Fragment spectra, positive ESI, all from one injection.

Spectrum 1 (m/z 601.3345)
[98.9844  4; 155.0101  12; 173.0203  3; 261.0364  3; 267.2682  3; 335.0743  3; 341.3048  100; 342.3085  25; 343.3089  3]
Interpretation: Probably LPI 18:0, C27H53O12P, as [M+H]+. Observed at 442 s.
Peak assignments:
  155.0101 = C3H8O5P+
  341.3048 = C21H41O3+

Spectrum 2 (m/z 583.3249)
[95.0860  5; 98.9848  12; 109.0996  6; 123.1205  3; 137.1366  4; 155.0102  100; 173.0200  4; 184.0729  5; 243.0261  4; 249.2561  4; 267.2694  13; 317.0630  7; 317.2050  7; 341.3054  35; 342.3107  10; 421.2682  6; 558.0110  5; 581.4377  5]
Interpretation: Probably LPI 18:0, C27H53O12P, as [M+H-H2O]+. Observed at 442 s.
Peak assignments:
  95.0860 = C7H11+
  98.9848 = H4O4P+
  155.0102 = C3H8O5P+
  267.2694 = C18H35O+
  317.0630 = C9H18O10P+
  341.3054 = C21H41O3+

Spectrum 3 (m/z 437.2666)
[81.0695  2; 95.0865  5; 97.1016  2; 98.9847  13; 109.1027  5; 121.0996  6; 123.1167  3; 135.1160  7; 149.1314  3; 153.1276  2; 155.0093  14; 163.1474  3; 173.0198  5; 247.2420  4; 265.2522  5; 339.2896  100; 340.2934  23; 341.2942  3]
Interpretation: Tentative composition C21H42O7P+. This ion alone may not settle the call. Observed at 447 s.
Peak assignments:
  95.0865 = C7H11+
  98.9847 = H4O4P+
  135.1160 = C10H15+
  265.2522 = C18H33O+
  339.2896 = C21H39O3+ (loss of H3PO4)

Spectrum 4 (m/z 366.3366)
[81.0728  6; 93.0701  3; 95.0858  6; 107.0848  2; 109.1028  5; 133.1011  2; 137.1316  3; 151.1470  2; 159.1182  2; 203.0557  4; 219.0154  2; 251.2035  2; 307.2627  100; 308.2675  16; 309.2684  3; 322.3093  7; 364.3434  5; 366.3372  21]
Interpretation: Tentative formulas, best first: C23H44NO2+ (43% of fragment height). Top candidate: [M+H]+ of C23H43NO2. If C23H44NO2+: assigned ions: 322.3093 C21H40NO+, 307.2627 C20H35O2+, 95.0858 C7H11+. Losses from the precursor: C3H9N to 307.2627. Observed at 449 s.

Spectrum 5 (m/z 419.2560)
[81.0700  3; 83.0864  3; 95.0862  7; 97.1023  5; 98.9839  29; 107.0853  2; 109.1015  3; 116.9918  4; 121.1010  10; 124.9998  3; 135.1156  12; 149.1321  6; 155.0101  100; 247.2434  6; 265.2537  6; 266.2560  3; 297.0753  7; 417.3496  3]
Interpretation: The ion is C21H40O6P+. Observed at 451 s.
Peak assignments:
  95.0862 = C7H11+
  98.9839 = H4O4P+
  121.1010 = C9H13+
  149.1321 = C11H17+
  155.0101 = C3H8O5P+
  265.2537 = C18H33O+

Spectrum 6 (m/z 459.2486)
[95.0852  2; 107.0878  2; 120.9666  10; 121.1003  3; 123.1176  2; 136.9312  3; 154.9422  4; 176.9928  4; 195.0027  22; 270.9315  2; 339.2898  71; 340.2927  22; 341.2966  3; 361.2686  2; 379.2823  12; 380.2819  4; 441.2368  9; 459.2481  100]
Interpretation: The ion is C21H41NaO7P+. Observed at 452 s.

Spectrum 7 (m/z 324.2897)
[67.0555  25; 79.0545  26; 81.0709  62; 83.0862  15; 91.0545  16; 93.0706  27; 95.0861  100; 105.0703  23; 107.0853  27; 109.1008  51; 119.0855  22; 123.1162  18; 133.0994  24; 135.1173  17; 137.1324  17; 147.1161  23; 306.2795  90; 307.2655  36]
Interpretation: C20H38NO2+; most likely C20H37NO2 as [M+H]+. No structure assigned. Observed at 463 s.
Peak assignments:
  79.0545 = C6H7+
  83.0862 = C6H11+
  91.0545 = C7H7+
  93.0706 = C7H9+
  95.0861 = C7H11+
  105.0703 = C8H9+
  107.0853 = C8H11+
  109.1008 = C8H13+
  119.0855 = C9H11+
  123.1162 = C9H15+
  135.1173 = C10H15+
  137.1324 = C10H17+
  147.1161 = C11H15+
  306.2795 = C20H36NO+ (loss of H2O)

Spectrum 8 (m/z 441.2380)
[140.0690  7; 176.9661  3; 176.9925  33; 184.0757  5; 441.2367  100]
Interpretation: [M+Na]+ of C21H39O6P; a weak lead is CPA(18:1(9Z)/0:0), CCCCCCCCC=CCCCCCCCC(=O)OCC1COP(=O)(O)O1 or something close to it. Observed at 474 s.
Ranked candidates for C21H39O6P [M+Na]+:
  0.69 CPA(18:1(9Z)/0:0), CCCCCCCCC=CCCCCCCCC(=O)OCC1COP(=O)(O)O1
  0.31 other
Peak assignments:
  176.9925 = C3H7NaO5P+
  441.2367 = precursor

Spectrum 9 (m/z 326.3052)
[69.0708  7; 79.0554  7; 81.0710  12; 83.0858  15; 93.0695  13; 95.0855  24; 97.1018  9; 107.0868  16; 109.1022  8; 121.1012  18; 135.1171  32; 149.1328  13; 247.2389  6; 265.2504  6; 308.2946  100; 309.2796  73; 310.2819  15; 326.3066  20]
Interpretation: A weak lead: NAE 18:1, C20H39NO2, [M+H]+. Observed at 488 s.
Peak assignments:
  69.0708 = C5H9+
  83.0858 = C6H11+
  93.0695 = C7H9+
  95.0855 = C7H11+
  97.1018 = C7H13+
  121.1012 = C9H13+
  135.1171 = C10H15+
  149.1328 = C11H17+
  308.2946 = C20H38NO+ (loss of H2O)
  309.2796 = C20H37O2+ (loss of NH3)
  326.3066 = precursor

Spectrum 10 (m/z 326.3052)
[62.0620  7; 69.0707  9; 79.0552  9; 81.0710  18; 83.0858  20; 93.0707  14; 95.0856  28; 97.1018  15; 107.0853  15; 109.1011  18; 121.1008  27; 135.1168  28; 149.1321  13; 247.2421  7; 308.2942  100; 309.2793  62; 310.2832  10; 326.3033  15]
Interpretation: A weak lead: NAE 18:1, C20H39NO2, [M+H]+. Observed at 490 s.
Peak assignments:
  69.0707 = C5H9+
  79.0552 = C6H7+
  83.0858 = C6H11+
  93.0707 = C7H9+
  95.0856 = C7H11+
  97.1018 = C7H13+
  107.0853 = C8H11+
  109.1011 = C8H13+
  121.1008 = C9H13+
  135.1168 = C10H15+
  149.1321 = C11H17+
  247.2421 = C18H31+ (loss of C2H9NO2)
  308.2942 = C20H38NO+ (loss of H2O)
  309.2793 = C20H37O2+ (loss of NH3)
  326.3033 = precursor

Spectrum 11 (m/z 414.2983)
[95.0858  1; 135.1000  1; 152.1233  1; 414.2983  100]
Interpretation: The ion is C24H41NNaO3+. This ion alone may not settle the call. Observed at 510 s.

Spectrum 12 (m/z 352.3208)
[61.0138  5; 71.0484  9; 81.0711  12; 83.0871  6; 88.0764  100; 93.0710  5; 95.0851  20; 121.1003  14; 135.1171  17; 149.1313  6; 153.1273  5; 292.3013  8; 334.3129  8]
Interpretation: C22H42NO2+; most likely C22H41NO2 as [M+H]+. No structure assigned. Observed at 536 s.
Ranked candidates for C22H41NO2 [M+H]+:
  0.45 1-morpholin-4-yloctadec-9-en-1-one, CCCCCCCCC=CCCCCCCCC(=O)N1CCOCC1
  0.55 other
Peak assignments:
  71.0484 = C4H7O+
  88.0764 = C4H10NO+
  95.0851 = C7H11+
  121.1003 = C9H13+
  135.1171 = C10H15+
  153.1273 = C10H17O+
  292.3013 = C20H38N+ (loss of C2H4O2)

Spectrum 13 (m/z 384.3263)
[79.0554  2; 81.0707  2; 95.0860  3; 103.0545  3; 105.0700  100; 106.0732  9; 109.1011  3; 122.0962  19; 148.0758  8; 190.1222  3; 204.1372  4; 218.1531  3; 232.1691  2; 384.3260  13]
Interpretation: C26H42NO+; most likely C26H41NO as [M+H]+. No structure assigned. Observed at 545 s.
Peak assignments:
  105.0700 = C8H9+
  122.0962 = C8H12N+
  148.0758 = C9H10NO+
  384.3260 = precursor

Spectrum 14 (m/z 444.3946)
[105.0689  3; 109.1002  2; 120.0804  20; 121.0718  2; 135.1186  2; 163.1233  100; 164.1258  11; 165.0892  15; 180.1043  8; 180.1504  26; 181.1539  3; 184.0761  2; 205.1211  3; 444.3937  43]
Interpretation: Tentative formulas, best first: C28H50N3O+ (59% of fragment height). Top candidate: [M+H]+ of C28H49N3O. If C28H50N3O+: peaks explained: 180.1504 C10H18N3+, 163.1233 C10H15N2+, 120.0804 C8H10N+. Observed at 548 s.

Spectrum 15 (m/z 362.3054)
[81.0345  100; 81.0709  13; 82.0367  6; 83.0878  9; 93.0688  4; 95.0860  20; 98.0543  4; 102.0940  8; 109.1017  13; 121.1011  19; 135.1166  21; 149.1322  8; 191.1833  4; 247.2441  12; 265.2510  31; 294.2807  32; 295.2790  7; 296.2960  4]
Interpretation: Fragments with one fitting formula: 149.1322 C11H17+, 135.1166 C10H15+, 121.1011 C9H13+, 109.1017 C8H13+, 95.0860 C7H11+. Observed at 549 s.

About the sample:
Source given for the study: food metagenome
Acquired on: maXis
Study design: A large collection of diverse food and beverage samples analysed by untargeted LC-MS/MS under the Global FoodOmics protocol. The data are used to build a food chemical inventory and molecular family trees (Qemistree). There is no experimental intervention.
Method: dilution 5x
Material: peanut
Title: GFOP - subsets - Qemistree
